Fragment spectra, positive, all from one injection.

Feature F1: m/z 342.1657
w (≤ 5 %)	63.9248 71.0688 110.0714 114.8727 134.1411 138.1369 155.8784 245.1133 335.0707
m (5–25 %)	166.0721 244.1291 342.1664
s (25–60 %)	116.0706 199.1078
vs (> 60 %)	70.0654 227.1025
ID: [M+H]+ of C15H23N3O6; probably Pro-Glu-Pro, O=C(O)CCC(NC(=O)C1CCCN1)C(=O)N1CCCC1C(=O)O or a near isomer. Class: Polypeptides. Estimated probability 0.71. Observed at 0.4 min.
Chance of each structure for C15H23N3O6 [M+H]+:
  71% Pro-Glu-Pro, O=C(O)CCC(NC(=O)C1CCCN1)C(=O)N1CCCC1C(=O)O
  29% other
Peak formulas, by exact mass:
  342.1664 = precursor
  244.1291 = C10H18N3O4+
  227.1025 = C10H15N2O4+
  199.1078 = C9H15N2O3+
  116.0706 = C5H10NO2+
  70.0654 = C4H8N+

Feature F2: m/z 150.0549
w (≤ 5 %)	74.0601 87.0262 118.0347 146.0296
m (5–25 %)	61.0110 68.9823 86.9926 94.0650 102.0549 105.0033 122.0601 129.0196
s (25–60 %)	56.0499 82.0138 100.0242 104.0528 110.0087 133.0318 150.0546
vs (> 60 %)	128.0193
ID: Ion formula probably C8H8NO2+. This spectrum alone may not be enough to confirm it. Some main peaks are unassigned, so the spectrum may be mixed. Observed at 0.4 min.

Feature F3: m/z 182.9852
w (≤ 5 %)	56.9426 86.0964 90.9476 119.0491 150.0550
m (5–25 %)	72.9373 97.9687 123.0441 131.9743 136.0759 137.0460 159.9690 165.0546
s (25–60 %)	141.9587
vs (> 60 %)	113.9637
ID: Likely inorganic or metal-containing ion. Estimated probability 0.80. Observed at 0.4 min.

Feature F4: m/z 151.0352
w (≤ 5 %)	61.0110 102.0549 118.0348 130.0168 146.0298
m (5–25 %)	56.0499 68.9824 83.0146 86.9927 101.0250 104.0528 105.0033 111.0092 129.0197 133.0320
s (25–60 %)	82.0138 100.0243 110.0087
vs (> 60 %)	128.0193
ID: Probably not a sample metabolite as such: magnesium adduct ion, MgC5H7N2O2+. This scan alone may not settle the call. Estimated probability 0.77. Observed at 0.4 min.

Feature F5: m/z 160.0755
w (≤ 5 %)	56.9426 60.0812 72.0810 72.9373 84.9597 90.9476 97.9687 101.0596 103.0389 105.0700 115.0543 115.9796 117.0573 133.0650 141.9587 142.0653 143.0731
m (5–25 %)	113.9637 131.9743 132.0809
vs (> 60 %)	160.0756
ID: The ion is C10H10NO+. Observed at 0.5 min.

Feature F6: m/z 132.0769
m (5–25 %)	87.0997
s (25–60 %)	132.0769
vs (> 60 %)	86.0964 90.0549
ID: The ion is C4H10N3O2+. Observed at 0.5 min.

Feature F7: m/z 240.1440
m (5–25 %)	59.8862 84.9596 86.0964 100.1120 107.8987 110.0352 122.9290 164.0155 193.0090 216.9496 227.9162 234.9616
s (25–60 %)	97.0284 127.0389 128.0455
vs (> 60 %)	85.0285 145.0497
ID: Ion formula probably C9H22NO6+. Estimated probability 0.66. Observed at 0.5 min.
Chance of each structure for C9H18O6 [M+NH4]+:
  44% 2-(hydroxymethyl)-6-propan-2-yloxyoxane-3,4,5-triol, CC(C)OC1OC(CO)C(O)C(O)C1O
  5% 2-(hydroxymethyl)-6-propoxyoxane-3,4,5-triol, CCCOC1OC(CO)C(O)C(O)C1O
  51% other
Peak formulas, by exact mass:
  145.0497 = C6H9O4+
  127.0389 = C6H7O3+
  97.0284 = C5H5O2+
  85.0285 = C4H5O2+

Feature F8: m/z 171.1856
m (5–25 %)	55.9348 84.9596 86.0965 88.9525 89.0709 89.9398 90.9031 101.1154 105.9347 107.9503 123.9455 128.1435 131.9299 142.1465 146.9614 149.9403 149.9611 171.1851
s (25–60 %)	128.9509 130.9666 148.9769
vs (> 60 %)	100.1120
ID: C10H23N2+; most likely C10H22N2 as [M+H]+. No structure assigned. Some main peaks are unassigned, so the spectrum may be mixed. Observed at 0.5 min.

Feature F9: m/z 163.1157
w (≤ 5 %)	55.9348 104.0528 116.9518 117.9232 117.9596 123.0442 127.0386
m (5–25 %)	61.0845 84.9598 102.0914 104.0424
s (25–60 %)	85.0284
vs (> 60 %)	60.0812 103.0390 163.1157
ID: The ion is C7H16NO3+. Class: Organonitrogen compounds. What was isolated is the M+1 isotope of that ion. Estimated probability 0.98. Observed at 0.5 min.

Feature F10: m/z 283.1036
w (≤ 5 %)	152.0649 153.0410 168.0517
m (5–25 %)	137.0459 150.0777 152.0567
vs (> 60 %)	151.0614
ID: C11H15N4O5+; most likely C11H14N4O5 as [M+H]+. No structure assigned. Estimated probability 0.85. Observed at 0.5 min.
Chance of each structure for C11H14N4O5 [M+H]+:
  7% 6-O-methylinosine, COc1ncnc2c1ncn2C1OC(CO)C(O)C1O
  6% 1-Methylinosine, Cn1cnc2c(ncn2C2OC(CO)C(O)C2O)c1=O
  87% other
Peak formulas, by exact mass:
  151.0614 = C6H7N4O+
  137.0459 = C5H5N4O+

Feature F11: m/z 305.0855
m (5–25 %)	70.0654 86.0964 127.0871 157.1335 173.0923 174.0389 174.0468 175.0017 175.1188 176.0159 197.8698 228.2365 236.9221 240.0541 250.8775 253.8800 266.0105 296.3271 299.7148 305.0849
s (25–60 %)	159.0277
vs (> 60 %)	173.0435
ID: C11H14N4NaO5+; most likely C11H14N4O5 as [M+Na]+. No structure assigned. Estimated probability 0.82. Observed at 0.5 min.
Chance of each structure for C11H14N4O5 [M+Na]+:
  11% 1-Methylinosine, Cn1cnc2c(ncn2C2OC(CO)C(O)C2O)c1=O
  5% 6-O-methylinosine, COc1ncnc2c1ncn2C1OC(CO)C(O)C1O
  84% other
Peak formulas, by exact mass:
  305.0849 = precursor
  174.0389 = C6H8NO5+
  173.0923 = C7H13N2O3+
  173.0435 = C6H6N4NaO+
  159.0277 = C5H4N4NaO+
  127.0871 = C6H11N2O+
  86.0964 = C5H12N+
  70.0654 = C4H8N+

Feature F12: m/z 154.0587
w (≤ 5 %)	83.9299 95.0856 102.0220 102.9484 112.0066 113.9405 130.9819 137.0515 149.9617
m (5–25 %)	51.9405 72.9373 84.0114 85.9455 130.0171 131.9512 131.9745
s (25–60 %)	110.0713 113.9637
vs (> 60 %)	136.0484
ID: Likely Creatine, CN(CC(=O)O)C(=N)N (C4H9N3O2, [M+Na]+). Class: Carboxylic acids and derivatives. Another ion of the same compound would help confirm this. Estimated probability 0.79. Observed at 0.5 min.
Peak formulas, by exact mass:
  136.0484 = C4H7N3NaO+

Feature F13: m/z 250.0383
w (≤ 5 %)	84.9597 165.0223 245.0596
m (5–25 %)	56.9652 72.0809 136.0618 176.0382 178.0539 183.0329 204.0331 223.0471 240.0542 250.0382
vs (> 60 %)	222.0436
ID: Probably not a sample metabolite as such: calcium adduct ion, CaC10H12NO4+. Estimated probability 0.67. Observed at 0.5 min.

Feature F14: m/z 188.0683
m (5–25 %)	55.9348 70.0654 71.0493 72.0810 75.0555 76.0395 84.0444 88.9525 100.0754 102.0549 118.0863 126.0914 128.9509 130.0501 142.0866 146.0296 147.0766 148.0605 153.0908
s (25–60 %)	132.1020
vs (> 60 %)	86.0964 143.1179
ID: Ion formula probably C9H11NNaO2+. Possibly formed in the source. Some main peaks are unassigned, so the spectrum may be mixed. Observed at 0.5 min.

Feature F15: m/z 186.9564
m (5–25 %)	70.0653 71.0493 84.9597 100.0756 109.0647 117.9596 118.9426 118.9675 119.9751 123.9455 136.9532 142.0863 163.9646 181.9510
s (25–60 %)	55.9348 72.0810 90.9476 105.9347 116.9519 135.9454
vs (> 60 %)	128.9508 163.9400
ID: Likely inorganic or metal-containing ion. Estimated probability 0.80. Observed at 0.6 min.

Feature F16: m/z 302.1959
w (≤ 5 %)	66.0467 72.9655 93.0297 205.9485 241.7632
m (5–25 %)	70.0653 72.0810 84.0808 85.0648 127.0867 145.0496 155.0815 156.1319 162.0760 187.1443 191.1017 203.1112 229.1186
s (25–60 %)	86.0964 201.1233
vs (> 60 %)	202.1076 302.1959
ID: Ion formula probably C15H28NO5+. Estimated probability 0.61. Observed at 0.6 min.
Chance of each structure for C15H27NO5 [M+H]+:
  20% CC1(C)CC(O)CC(C)(C)N1CCOC(=O)CCC(=O)O
  9% CC1(C)CC(O)CC(C)(C)N1C(CCCC(=O)O)C(=O)O (in silico)
  4% CC1(C)CC(O)CC(C)(C)N1CCOC(=O)CCOC=O
  67% other
Peak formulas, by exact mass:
  302.1959 = precursor
  202.1076 = C9H16NO4+
  162.0760 = C6H12NO4+
  145.0496 = C6H9O4+
  86.0964 = C5H12N+
  85.0648 = C5H9O+
  84.0808 = C5H10N+
  72.0810 = C4H10N+
  70.0653 = C4H8N+

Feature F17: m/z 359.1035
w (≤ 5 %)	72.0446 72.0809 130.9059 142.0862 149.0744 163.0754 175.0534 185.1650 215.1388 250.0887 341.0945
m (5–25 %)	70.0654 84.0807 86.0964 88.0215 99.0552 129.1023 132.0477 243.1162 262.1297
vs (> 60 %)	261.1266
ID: Likely Phosphopantetheine, CC(C)(COP(=O)(O)O)C(O)C(=O)NCCC(=O)NCCS (C11H23N2O7PS, [M+H]+). Class: Organic phosphoric acids and derivatives. Estimated probability 0.72. Observed at 0.6 min.
Chance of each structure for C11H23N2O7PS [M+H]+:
  72% Phosphopantetheine, CC(C)(COP(=O)(O)O)C(O)C(=O)NCCC(=O)NCCS
  7% 4'-Phosphopantetheine, CC(C)(COO[PH](=O)O)C(O)C(=O)NCCC(=O)NCCS
  3% CC(C)(CO)C(OP(=O)(O)O)C(=O)NCCC(=O)NCCS
  18% other
Peak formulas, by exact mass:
  261.1266 = C11H21N2O3S+ from *CC(C)(C)C(O)C(=O)NCCC(=O)NCCS
  215.1388 = C10H19N2O3+
  175.0534 = C6H11N2O2S+ from *C(=O)NCCC(=O)NCCS
  163.0754 = C10H11O2+
  132.0477 = C5H10NOS+ from *CCC(=O)NCCS
  129.1023 = C6H13N2O+
  99.0552 = C4H7N2O+
  88.0215 = C3H6NS+
  86.0964 = C5H12N+
  84.0807 = C5H10N+
  72.0809 = C4H10N+
  70.0654 = C4H8N+

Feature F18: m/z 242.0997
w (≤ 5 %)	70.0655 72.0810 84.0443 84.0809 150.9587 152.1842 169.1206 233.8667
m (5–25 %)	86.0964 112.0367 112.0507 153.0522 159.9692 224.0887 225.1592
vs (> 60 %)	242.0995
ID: Ion formula probably C9H17NNaO5+. Observed at 0.6 min.

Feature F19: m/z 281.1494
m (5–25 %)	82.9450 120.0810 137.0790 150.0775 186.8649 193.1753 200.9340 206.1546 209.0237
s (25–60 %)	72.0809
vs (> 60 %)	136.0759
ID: Tentatively Val-Tyr, CC(C)C(N)C(=O)NC(Cc1ccc(O)cc1)C(=O)O or a related isomer (C14H20N2O4, [M+H]+). Class: Carboxylic acids and derivatives. Estimated probability 0.66. Observed at 0.6 min.
Chance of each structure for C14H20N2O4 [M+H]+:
  21% Val-Tyr, CC(C)C(N)C(=O)NC(Cc1ccc(O)cc1)C(=O)O
  5% Tyrosyl-Valine, CC(C)C(NC(=O)C(N)Cc1ccc(O)cc1)C(=O)O
  74% other
Peak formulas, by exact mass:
  206.1546 = C13H20NO+
  136.0759 = C8H10NO+
  120.0810 = C8H10N+
  72.0809 = C4H10N+

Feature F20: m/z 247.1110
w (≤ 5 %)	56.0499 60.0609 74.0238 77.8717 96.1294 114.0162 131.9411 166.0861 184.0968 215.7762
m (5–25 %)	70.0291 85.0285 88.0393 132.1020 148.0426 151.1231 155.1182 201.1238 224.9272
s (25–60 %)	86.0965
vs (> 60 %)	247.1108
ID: Ion formula probably C10H19N2O3S+. Class: Carboxylic acids and derivatives. Estimated probability 0.84. Observed at 0.7 min.
Peak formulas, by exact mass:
  247.1108 = precursor
  201.1238 = C9H17N2O3+
  184.0968 = C9H14NO3+
  166.0861 = C9H12NO2+
  155.1182 = C8H15N2O+
  151.1231 = C9H15N2+
  148.0426 = C5H10NO2S+
  132.1020 = C6H14NO2+
  88.0393 = C3H6NO2+
  86.0965 = C5H12N+
  85.0285 = C4H5O2+
  74.0238 = C2H4NO2+
  70.0291 = C3H4NO+
  56.0499 = C3H6N+

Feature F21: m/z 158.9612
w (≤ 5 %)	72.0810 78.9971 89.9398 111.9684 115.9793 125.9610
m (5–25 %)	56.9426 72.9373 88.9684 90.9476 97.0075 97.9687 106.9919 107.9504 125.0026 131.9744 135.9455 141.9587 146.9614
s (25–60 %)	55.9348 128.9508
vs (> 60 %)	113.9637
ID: Likely inorganic or metal-containing ion. Estimated probability 0.80. Observed at 0.7 min.

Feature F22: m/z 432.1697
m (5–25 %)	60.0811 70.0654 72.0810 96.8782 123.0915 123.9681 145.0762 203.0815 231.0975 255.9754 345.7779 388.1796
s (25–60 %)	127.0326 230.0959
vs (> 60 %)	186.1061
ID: Candidate ion formulas, none certain: C20H26N5O4S+ (score 0.59, explains 77%). The first would be C20H25N5O4S as [M+H]+. Assuming C20H26N5O4S+: fragment formulas: 388.1796 C19H26N5O2S+, 203.0815 C11H11N2O2+, 186.1061 C8H16N3S+, 145.0762 C9H9N2+, 127.0326 C5H7N2S+, 123.0915 C7H11N2+, 72.0810 C4H10N+, 70.0654 C4H8N+, 60.0811 C3H10N+. Observed at 0.7 min.

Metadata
Sample origin: Mus sp.
Acquired on: Q Exactive
Sample: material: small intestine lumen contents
Project: Mice GI lumen contents
Keywords: Metabolomics, Mice, Mice GI contents
